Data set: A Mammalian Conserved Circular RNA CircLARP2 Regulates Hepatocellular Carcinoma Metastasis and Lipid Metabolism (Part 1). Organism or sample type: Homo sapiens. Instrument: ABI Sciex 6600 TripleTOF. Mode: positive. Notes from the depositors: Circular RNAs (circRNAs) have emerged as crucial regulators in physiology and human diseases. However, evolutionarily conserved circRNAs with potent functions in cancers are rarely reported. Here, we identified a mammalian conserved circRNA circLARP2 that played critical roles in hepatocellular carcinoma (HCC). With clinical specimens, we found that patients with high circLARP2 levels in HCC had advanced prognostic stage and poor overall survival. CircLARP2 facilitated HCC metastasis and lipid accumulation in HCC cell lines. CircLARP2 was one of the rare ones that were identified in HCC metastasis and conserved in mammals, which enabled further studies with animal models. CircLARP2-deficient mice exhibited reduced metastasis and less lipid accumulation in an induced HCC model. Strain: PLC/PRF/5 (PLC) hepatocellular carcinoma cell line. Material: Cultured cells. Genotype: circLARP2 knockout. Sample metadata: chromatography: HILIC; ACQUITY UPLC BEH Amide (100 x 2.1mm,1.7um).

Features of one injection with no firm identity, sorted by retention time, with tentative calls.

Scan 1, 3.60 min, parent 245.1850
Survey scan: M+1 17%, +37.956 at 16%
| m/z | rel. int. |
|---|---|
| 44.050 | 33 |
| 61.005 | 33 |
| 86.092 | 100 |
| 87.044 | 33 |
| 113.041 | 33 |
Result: Best ion formula, uncertain: C12H25N2O3+. Much of the strong signal is not assigned to this ion.

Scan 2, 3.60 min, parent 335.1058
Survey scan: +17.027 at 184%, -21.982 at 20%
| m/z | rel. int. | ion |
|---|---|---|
| 70.059 | 100 |  |
| 160.038 | 100 | C9H6NO2+ |
| 202.026 | 100 |  |
Result: Composition C16H19N2O4S+; not identified further. This scan alone may not settle the call. Confidence 0.96.

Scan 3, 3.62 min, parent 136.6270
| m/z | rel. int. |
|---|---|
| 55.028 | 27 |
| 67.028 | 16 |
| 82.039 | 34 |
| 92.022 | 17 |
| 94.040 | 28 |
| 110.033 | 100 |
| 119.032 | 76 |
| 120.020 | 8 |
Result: No confident match or formula. The spectrum may be mixed.

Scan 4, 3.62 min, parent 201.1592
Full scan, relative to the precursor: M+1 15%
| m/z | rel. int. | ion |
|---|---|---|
| 55.054 | 7 | C4H7+ |
| 72.041 | 17 |  |
| 83.048 | 60 |  |
| 85.024 | 7 |  |
| 100.075 | 100 | C5H10NO+ |
| 142.086 | 26 | C7H12NO2+ (loss of C3H9N) |
Result: Best ion formula, uncertain: C10H21N2O2+. This spectrum alone may not be enough to confirm it. Confidence 0.74.

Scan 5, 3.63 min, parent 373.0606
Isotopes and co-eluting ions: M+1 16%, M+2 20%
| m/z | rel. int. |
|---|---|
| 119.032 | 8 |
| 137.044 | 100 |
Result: Composition C16H18KN2O4S+; not identified further. This ion alone may not settle the call.

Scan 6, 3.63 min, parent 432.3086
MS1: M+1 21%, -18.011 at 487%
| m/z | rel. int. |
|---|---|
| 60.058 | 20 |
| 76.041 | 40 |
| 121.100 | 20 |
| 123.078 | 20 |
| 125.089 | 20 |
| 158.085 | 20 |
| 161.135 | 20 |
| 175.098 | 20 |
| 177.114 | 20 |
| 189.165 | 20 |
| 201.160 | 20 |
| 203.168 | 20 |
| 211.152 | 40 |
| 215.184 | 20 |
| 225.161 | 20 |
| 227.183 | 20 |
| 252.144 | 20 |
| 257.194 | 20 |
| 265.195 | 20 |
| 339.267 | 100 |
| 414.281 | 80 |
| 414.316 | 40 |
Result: Best ion formula, uncertain: C26H42NO4+. Much of the strong signal is not assigned to this ion.

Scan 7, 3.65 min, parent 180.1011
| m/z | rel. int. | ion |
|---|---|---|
| 77.039 | 100 | C6H5+ |
| 93.062 | 8 |  |
| 105.034 | 72 | C7H5O+ (loss of C3H9NO) |
| 108.087 | 12 |  |
| 134.065 | 4 |  |
| 134.098 | 4 |  |
| 138.041 | 4 |  |
| 165.080 | 8 |  |
| 165.089 | 4 |  |
Result: Best ion formula, uncertain: C10H14NO2+. Class: Benzene and substituted derivatives. Confidence 0.63.

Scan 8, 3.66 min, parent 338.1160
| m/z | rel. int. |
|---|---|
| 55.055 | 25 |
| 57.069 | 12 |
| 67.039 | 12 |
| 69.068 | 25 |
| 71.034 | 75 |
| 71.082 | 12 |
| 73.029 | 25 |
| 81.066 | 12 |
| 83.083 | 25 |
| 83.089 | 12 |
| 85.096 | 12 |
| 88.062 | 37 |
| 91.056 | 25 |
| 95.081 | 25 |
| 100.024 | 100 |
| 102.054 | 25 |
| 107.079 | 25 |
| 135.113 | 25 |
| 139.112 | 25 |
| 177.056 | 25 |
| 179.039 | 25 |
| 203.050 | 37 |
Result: Best ion formula, uncertain: C15H20N3O4S+. This spectrum alone may not be enough to confirm it. The spectrum may be mixed.

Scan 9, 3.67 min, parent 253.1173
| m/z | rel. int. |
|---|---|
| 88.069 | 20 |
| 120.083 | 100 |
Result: Best ion formula, uncertain: C12H17N2O4+. This scan alone may not settle the call. Much of the strong signal is not assigned to this ion.

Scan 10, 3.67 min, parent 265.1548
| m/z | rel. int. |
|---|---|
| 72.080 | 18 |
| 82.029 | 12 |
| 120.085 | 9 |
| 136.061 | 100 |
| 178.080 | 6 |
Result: Best ion formula, uncertain: C14H21N2O3+. This spectrum alone may not be enough to confirm it. Much of the strong signal is not assigned to this ion. The spectrum may be mixed.

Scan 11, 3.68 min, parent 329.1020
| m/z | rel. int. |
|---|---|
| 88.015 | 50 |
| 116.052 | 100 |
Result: Best ion formula, uncertain: C18H17O6+. This ion alone may not settle the call.

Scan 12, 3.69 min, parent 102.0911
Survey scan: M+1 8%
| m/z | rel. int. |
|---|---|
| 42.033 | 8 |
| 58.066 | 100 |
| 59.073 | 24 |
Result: Best ion formula, uncertain: C5H12NO+. This scan alone may not settle the call.

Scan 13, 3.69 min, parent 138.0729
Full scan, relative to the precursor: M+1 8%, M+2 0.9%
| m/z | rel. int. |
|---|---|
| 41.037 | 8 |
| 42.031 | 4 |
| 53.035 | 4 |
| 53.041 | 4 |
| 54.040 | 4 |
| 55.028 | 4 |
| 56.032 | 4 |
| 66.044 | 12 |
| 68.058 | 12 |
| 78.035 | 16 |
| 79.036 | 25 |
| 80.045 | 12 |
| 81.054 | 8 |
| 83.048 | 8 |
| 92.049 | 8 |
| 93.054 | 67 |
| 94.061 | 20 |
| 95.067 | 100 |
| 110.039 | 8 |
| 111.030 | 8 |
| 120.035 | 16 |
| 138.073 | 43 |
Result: Best ion formula, uncertain: C7H9N2O+. What was isolated is the M+1 isotope of that ion.

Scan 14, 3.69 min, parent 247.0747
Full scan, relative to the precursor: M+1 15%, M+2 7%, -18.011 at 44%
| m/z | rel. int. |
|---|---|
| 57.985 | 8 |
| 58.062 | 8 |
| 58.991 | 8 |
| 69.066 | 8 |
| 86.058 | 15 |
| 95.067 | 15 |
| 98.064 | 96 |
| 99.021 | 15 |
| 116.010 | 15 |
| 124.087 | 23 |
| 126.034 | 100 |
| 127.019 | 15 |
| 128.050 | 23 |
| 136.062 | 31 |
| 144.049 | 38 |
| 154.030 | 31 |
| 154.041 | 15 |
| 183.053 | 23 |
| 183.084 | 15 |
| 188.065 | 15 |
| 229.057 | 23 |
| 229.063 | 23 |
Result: Losses from the precursor: H2O to 229.063. Fragments with one fitting formula: 128.050 C9H6N+.

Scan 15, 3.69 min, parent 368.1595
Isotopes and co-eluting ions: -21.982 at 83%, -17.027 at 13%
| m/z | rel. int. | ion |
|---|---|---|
| 73.034 | 50 |  |
| 136.061 | 50 | C4H10NO4+ |
| 136.080 | 100 |  |
| 144.078 | 100 |  |
| 159.085 | 50 |  |
| 170.049 | 50 |  |
| 181.032 | 50 |  |
| 188.063 | 50 |  |
| 188.078 | 50 |  |
| 205.097 | 50 | C11H13N2O2+ |
Result: [M+H]+ of C20H21N3O4; a weak lead is YW dipeptide, NC(Cc1ccc(O)cc1)C(=O)NC(Cc1c[nH]c2ccccc12)C(=O)O or something close to it. Class: Carboxylic acids and derivatives. This scan alone may not settle the call. Confidence 0.59.
Chance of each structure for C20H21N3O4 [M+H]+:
  YW dipeptide, NC(Cc1ccc(O)cc1)C(=O)NC(Cc1c[nH]c2ccccc12)C(=O)O 0.59
  other 0.41
